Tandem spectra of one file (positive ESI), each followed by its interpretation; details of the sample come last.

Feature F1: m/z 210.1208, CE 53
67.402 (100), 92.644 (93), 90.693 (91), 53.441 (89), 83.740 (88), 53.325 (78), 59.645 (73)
Composition C8H17N3NaO2+; not identified further. This ion alone may not settle the call. Some main peaks are unassigned, so the spectrum may be mixed. It comes off at 946 s.

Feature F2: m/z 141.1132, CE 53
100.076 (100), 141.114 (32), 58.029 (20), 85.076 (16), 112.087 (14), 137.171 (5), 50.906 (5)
Composition C6H13N4+; not identified further. Some main peaks are unassigned, so the spectrum may be mixed. It comes off at 946 s.

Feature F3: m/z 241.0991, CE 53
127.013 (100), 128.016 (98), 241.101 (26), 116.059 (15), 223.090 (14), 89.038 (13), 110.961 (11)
Precursor loses H2O to 223.090. It comes off at 946 s.

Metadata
Organism: Rattus norvegicus
MS platform: Thermo Q Exactive Orbitrap
Preparation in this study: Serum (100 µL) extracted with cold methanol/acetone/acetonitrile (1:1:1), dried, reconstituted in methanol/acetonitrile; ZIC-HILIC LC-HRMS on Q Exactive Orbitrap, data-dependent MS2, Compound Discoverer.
Time: 3 weeks treatment
Treatment: vehicle (saline)
Health: control (group housed)
Material: serum
Run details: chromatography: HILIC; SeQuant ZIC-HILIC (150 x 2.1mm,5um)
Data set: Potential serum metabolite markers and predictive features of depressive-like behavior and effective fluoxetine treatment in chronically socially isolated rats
